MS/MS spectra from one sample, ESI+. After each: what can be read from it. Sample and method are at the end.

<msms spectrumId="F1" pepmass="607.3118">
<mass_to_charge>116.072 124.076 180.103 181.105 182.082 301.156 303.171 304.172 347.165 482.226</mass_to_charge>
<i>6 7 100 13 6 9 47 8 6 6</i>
<label>"C5H10NO2+" "C7H10NO+" "C10H14NO2+" "" "C9H12NO3+" "C17H21N2O3+" "C17H23N2O3+" "" "C23H23O3+" "C26H32N3O6+"</label>
</msms>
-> C33H43N4O7+; most likely C33H42N4O7 as [M+H]+. No structure assigned. Class: Tetrapyrroles and derivatives. Confidence 0.85. RT 4.5 min.

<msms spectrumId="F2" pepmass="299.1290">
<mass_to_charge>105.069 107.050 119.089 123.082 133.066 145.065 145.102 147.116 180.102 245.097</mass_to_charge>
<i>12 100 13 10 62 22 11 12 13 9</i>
<label>"C8H9+" "C7H7O+" "" "C8H11O+" "C9H9O+" "C10H9O+" "C11H13+" "C11H15+" "" "C18H13O+"</label>
</msms>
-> Likely Enterolactone, O=C1OCC(Cc2cccc(O)c2)C1Cc1cccc(O)c1 or a close isomer (C18H18O4, [M+H]+). Confidence 0.76. RT 4.6 min.

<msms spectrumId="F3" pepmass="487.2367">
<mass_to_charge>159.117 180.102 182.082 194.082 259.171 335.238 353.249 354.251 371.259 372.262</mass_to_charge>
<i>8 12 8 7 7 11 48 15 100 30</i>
<label>"C12H15+" "" "" "" "" "C21H35OS+" "C21H37O2S+" "" "C21H39O3S+" ""</label>
</msms>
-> Ion formula probably C24H39O8S+. Class: Steroids and steroid derivatives. Confidence 0.81. RT 4.6 min.
Chance of each structure for C24H38O8S [M+H]+: CC(CCC(=O)O)C1CCC2C3C(OS(=O)(=O)O)CC4CC(=O)CCC4(C)C3CC(O)C12C, p=34%; CC(CCC(=O)O)C1CCC2C3C(O)C=C4CC(OS(=O)(=O)O)CCC4(C)C3CC(O)C12C (in silico), p=3%; other, p=63%

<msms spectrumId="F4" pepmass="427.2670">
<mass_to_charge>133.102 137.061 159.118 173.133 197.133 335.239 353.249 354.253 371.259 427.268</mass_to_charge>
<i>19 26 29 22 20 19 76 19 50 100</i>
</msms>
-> Fragments with one fitting formula: 159.118 C12H15+, 133.102 C10H13+. No formula scored well. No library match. RT 4.6 min.

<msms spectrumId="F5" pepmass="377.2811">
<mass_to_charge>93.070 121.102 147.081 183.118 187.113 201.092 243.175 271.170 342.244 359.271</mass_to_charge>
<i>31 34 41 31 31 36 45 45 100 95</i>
<label>"C7H9+" "C9H13+" "C10H11O+" "C14H15+" "C13H15O+" "C13H13O2+" "C17H23O+" "" "C22H32NO2+" "C22H35N2O2+"</label>
</msms>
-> C22H37N2O3+; most likely C22H36N2O3 as [M+H]+. No structure assigned. Confidence 0.71. RT 4.7 min.

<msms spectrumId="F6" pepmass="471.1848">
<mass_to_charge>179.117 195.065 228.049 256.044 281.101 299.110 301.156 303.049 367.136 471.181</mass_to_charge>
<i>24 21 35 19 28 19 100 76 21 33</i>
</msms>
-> Composition C20H32NaO11+; not identified further. A better scan would help confirm this. Much of the strong signal is not assigned to this ion. RT 4.7 min.

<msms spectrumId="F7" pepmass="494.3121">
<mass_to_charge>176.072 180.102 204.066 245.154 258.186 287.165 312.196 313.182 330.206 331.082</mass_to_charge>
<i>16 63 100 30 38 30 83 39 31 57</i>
<label>"C10H10NO2+" "C10H14NO2+" "C11H10NO3+" "C16H21O2+" "C17H24NO+" "C18H23O3+" "" "" "C20H28NO3+" ""</label>
</msms>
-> C27H44NO7+; most likely C27H43NO7 as [M+H]+. No structure assigned. A better scan would help confirm this. Confidence 0.81. RT 4.7 min.

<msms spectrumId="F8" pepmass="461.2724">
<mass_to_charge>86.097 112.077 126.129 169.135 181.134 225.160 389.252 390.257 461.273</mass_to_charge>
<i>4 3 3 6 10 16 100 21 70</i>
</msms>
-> C21H42NaO9+; most likely C21H42O9 as [M+Na]+. No structure assigned. A better scan would help confirm this. Confidence 0.91. RT 4.7 min.
Chance of each structure for C21H42O9 [M+Na]+: CCCCCCOCCOCCOCCOCCOCCOCCOCCC(=O)O, p=35%; CC(O)COC(C)COC(C)COC(C)COC(C)COC(C)COCCC(=O)O, p=15%; other, p=50%

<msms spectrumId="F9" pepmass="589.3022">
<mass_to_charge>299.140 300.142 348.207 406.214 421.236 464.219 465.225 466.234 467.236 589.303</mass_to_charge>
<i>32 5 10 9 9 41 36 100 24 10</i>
<label>"C17H19N2O3+" "" "C22H26N3O+" "" "" "" "C28H33O6+" "C26H32N3O5+" "" "C33H41N4O6+ precursor"</label>
</msms>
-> C33H41N4O6+; most likely C33H40N4O6 as [M+H]+. No structure assigned. Class: Tetrapyrroles and derivatives. Confidence 0.86. RT 4.8 min.
Chance of each structure for C33H40N4O6 [M+H]+: CC=C1C(=CC2=NC(=Cc3[nH]c(CC4NC(=O)C(CC)=C4C)c(C)c3CCC(=O)O)C(CCC(=O)O)=C2C)NC(=O)C1C (in silico), p=13%; other, p=87%

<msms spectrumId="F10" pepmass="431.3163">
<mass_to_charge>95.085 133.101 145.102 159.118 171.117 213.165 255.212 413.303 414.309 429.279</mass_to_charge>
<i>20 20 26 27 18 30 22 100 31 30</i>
<label>"C7H11+" "C10H13+" "C11H13+" "C12H15+" "C13H15+" "C16H21+" "C19H27+" "C27H41O3+" "" ""</label>
</msms>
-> Likely CC(CCCC(CO)C(=O)O)C1CCC2C3C(O)CC4CC(O)CCC4(C)C3CC(O)C12C or a close isomer (C27H46O6, [M+H-2H2O]+). Class: Steroids and steroid derivatives. Confidence 0.89. RT 4.8 min.
Chance of each structure for C27H46O6 [M+H-2H2O]+: CC(CCCC(CO)C(=O)O)C1CCC2C3C(O)CC4CC(O)CCC4(C)C3CC(O)C12C, p=31%; CC(CCC(O)C(C)C(=O)O)C1CCC2C3C(O)CC4CC(O)CCC4(C)C3CC(O)C12C, p=7%; CC(CC(O)CC(C)C1CCC2C3C(O)CC4CC(O)CCC4(C)C3CC(O)C12C)C(=O)O, p=4%; other, p=58%

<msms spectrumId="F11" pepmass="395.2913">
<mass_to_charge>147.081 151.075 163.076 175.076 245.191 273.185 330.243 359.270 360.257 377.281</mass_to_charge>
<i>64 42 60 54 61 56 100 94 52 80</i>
<label>"C10H11O+" "C9H11O2+" "C10H11O2+" "C11H11O2+" "C17H25O+" "" "C21H32NO2+" "C22H35N2O2+" "C22H34NO3+" "C22H37N2O3+"</label>
</msms>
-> C22H39N2O4+; most likely C22H38N2O4 as [M+H]+. No structure assigned. A better scan would help confirm this. Confidence 0.75. RT 4.8 min.

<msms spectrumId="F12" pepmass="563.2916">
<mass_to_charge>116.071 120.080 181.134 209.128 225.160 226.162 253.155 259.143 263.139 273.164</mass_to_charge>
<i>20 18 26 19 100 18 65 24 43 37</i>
<label>"C5H10NO2+" "C8H10N+" "C10H17N2O+" "C11H17N2O2+" "C12H21N2O2+" "" "C13H21N2O3+" "" "C14H19N2O3+" ""</label>
</msms>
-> Ion formula probably C28H43N4O6S+. Confidence 0.53. RT 4.9 min.

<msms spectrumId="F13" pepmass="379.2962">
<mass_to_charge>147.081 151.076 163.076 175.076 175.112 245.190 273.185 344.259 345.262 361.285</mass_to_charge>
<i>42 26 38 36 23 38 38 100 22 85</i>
<label>"C10H11O+" "C9H11O2+" "C10H11O2+" "C11H11O2+" "C12H15O+" "C17H25O+" "" "C22H34NO2+" "" "C22H37N2O2+"</label>
</msms>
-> C22H39N2O3+; most likely C22H38N2O3 as [M+H]+. No structure assigned. Confidence 0.77. RT 4.9 min.

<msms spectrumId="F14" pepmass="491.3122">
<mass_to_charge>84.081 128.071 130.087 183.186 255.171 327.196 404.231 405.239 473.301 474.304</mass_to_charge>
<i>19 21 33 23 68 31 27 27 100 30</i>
<label>"C5H10N+" "C6H10NO2+" "C6H12NO2+" "C11H23N2+" "C13H23N2O3+" "C21H27O3+" "" "C22H33N2O5+" "C27H41N2O5+" ""</label>
</msms>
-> Ion formula probably C27H43N2O6+. A better scan would help confirm this. Confidence 0.72. RT 5.0 min.

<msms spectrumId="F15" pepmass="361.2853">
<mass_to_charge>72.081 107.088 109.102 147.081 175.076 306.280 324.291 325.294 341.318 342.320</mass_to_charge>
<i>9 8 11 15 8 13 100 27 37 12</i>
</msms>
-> Composition C22H37N2O2+; not identified further. A better scan would help confirm this. Much of the strong signal is not assigned to this ion. RT 5.0 min.

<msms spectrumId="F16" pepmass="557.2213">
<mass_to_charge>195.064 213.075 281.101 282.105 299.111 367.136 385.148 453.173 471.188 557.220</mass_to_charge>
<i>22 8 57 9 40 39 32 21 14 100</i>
<label>"C8H12NaO4+" "" "" "" "" "C16H24NaO8+" "" "" "" "C24H38NaO13+ precursor"</label>
</msms>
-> [M+Na]+ of C24H38O13, probably CC(O)CC(=O)OC(C)CC(=O)OC(C)CC(=O)OC(C)CC(=O)OC(C)CC(=O)OC(C)CC(=O)O. Class: Carboxylic acids and derivatives. Confidence 0.76. RT 5.1 min.
Chance of each structure for C24H38O13 [M+Na]+: CC(O)CC(=O)OC(C)CC(=O)OC(C)CC(=O)OC(C)CC(=O)OC(C)CC(=O)OC(C)CC(=O)O, p=76%; other, p=24%

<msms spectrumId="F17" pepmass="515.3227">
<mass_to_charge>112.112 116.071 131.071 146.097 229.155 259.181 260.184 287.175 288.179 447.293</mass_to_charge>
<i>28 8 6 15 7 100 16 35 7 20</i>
<label>"C7H14N+" "C5H10NO2+" "C6H11O3+" "C10H12N+" "C11H21N2O3+" "C16H23N2O+" "" "C17H23N2O2+" "" ""</label>
</msms>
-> C28H43N4O5+; most likely C28H42N4O5 as [M+H]+. No structure assigned. Class: Carboxylic acids and derivatives. Confidence 0.82. RT 5.1 min.

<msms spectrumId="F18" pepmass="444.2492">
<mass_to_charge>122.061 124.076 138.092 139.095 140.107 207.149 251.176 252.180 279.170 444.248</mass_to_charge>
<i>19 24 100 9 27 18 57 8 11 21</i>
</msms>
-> Formula candidates: C24H34N3O5+, score 0.26. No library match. RT 5.1 min.

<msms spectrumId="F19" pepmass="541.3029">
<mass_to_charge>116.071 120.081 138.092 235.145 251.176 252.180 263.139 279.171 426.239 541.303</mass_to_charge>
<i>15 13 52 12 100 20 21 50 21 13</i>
<label>"C5H10NO2+" "C8H10N+" "C8H12NO+" "C13H19N2O2+" "C14H23N2O2+" "" "C14H19N2O3+" "C15H23N2O3+" "C24H32N3O4+" "C29H41N4O6+ precursor"</label>
</msms>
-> C29H41N4O6+; most likely C29H40N4O6 as [M+H]+. No structure assigned. Confidence 0.72. RT 5.1 min.

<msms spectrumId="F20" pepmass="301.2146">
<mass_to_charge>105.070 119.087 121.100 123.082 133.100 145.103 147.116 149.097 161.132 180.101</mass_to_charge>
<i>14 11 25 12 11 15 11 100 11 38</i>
<label>"C8H9+" "C9H11+" "C9H13+" "C8H11O+" "" "C11H13+" "C11H15+" "C10H13O+" "C12H17+" ""</label>
</msms>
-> Ion formula probably C20H29O2+. A better scan would help confirm this. Confidence 0.83. RT 5.1 min.

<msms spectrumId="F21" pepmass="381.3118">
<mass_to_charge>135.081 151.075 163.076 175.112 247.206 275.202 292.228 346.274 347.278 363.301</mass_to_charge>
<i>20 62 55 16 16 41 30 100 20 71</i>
<label>"C9H11O+" "C9H11O2+" "C10H11O2+" "C12H15O+" "C17H27O+" "" "C18H30NO2+" "C22H36NO2+" "" "C22H39N2O2+"</label>
</msms>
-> Ion formula probably C22H41N2O3+. Confidence 0.55. RT 5.2 min.

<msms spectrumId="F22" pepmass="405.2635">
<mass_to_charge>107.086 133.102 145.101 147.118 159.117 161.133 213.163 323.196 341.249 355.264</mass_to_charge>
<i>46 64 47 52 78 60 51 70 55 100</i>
<label>"C8H11+" "C10H13+" "C11H13+" "C11H15+" "C12H15+" "C12H17+" "C16H21+" "" "C23H33O2+" ""</label>
</msms>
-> Composition C24H37O5+; not identified further. Class: Steroids and steroid derivatives. Confidence 1.00. RT 5.2 min.

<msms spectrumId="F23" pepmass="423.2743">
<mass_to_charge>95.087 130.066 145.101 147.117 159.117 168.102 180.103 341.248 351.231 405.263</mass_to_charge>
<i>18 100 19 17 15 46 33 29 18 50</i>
<label>"C7H11+" "" "C11H13+" "C11H15+" "C12H15+" "" "" "C23H33O2+" "C24H31O2+" "C24H37O5+"</label>
</msms>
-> Ion formula probably C24H39O6+. A better scan would help confirm this. Confidence 0.78. RT 5.2 min.

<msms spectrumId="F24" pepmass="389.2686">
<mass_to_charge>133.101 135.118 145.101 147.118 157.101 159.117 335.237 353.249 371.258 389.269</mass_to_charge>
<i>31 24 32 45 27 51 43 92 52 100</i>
<label>"C10H13+" "C10H15+" "C11H13+" "C11H15+" "C12H13+" "C12H15+" "C24H31O+" "C24H33O2+" "C24H35O3+" "C24H37O4+ precursor"</label>
</msms>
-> Likely CC(CCC(=O)O)C1CCC2C3C(O)C(O)C4CC(O)CCC4(C)C3CC(O)C12C or a close isomer (C24H40O6, [M+H-2H2O]+). Class: Steroids and steroid derivatives. Confidence 0.79. RT 5.3 min.
Chance of each structure: 3beta,7alpha,12alpha-Trihydroxychol-5-en-24-oic Acid, CC(CCC(=O)O)C1CCC2C3C(O)C=C4CC(O)CCC4(C)C3CC(O)C12C as [M+H-H2O]+, p=11%; CC(CCC(=O)O)C1CCC2C3C(O)C(O)C4CC(O)CCC4(C)C3CC(O)C12C as [M+H-2H2O]+, p=5%; CC(CCC(=O)O)C1CCC2C3C(=O)C(O)C4CC(O)CCC4(C)C3CCC12C as [M+H-H2O]+, p=4%; other, p=80%

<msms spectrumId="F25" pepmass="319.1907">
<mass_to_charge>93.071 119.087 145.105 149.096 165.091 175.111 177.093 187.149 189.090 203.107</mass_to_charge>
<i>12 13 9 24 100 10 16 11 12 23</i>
<label>"C7H9+" "C9H11+" "" "C10H13O+" "C10H13O2+" "C12H15O+" "" "C14H19+" "C12H13O2+" "C13H15O2+"</label>
</msms>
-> C19H27O4+; most likely C19H26O4 as [M+H]+. No structure assigned. Confidence 0.89. RT 5.3 min.

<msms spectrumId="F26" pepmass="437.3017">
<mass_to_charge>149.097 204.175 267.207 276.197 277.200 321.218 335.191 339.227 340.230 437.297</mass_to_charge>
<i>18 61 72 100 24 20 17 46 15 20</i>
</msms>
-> Composition C27H42NaO3+; not identified further. Another ion of the same compound would help confirm this. Much of the strong signal is not assigned to this ion. RT 5.3 min.

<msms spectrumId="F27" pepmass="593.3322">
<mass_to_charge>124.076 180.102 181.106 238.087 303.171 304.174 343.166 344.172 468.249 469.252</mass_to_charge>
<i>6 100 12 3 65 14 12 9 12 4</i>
<label>"C7H10NO+" "C10H14NO2+" "" "" "C17H23N2O3+" "" "C19H23N2O4+" "" "C26H34N3O5+" ""</label>
</msms>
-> Tentatively Urobilinogen, CCC1=C(C)C(Cc2[nH]c(Cc3[nH]c(CC4NC(=O)C(C)=C4CC)c(C)c3CCC(=O)O)c(CCC(=O)O)c2C)NC1=O (C33H44N4O6, [M+H]+). Class: Tetrapyrroles and derivatives. Confidence 0.65. RT 5.4 min.
Chance of each structure for C33H44N4O6 [M+H]+: Urobilinogen, CCC1=C(C)C(Cc2[nH]c(Cc3[nH]c(CC4NC(=O)C(C)=C4CC)c(C)c3CCC(=O)O)c(CCC(=O)O)c2C)NC1=O, p=65%; CCC1=C(C)C(Cc2[nH]c(Cc3[nH]c(CC4NC(=O)C(CC)=C4C)c(C)c3CCC(=O)O)c(CCC(=O)O)c2C)NC1=O, p=6%; other, p=29%

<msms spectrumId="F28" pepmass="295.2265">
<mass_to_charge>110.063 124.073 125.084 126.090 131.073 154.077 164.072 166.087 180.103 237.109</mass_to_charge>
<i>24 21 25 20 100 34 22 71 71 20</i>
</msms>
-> Composition C18H31O3+; not identified further. A better scan would help confirm this. Much of the strong signal is not assigned to this ion. RT 5.4 min.

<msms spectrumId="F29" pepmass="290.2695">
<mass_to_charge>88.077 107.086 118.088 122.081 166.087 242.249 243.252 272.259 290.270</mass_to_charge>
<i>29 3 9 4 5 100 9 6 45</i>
<label>"C4H10NO+" "" "C5H12NO2+" "" "" "C15H32NO+" "" "C16H34NO2+" "C16H36NO3+ precursor"</label>
</msms>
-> C16H36NO3+; most likely C16H35NO3 as [M+H]+. No structure assigned. Class: Organonitrogen compounds. Confidence 0.79. RT 5.4 min.
Chance of each structure for C16H35NO3 [M+H]+: N,N-bis(2-hydroxyethyl)dodecan-1-amine oxide, CCCCCCCCCCCC[N+]([O-])(CCO)CCO, p=46%; other, p=54%

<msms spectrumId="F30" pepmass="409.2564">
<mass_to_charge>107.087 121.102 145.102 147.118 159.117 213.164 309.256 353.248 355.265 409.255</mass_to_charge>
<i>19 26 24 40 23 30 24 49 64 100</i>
<label>"C8H11+" "C9H13+" "C11H13+" "C11H15+" "C12H15+" "C16H21+" "" "" "" "C23H37O6+ precursor"</label>
</msms>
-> Ion formula probably C23H37O6+. A better scan would help confirm this. Confidence 0.60. RT 5.4 min.

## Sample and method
Source: Mus musculus
Mass spectrometer: maXis
Preparation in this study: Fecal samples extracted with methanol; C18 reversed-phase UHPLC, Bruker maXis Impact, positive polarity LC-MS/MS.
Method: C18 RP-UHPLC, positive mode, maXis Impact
Material: feces
Extract: methanol
Dataset: SEED Mouse Fecal
Tags: mouse, fecal, SEED
MassIVE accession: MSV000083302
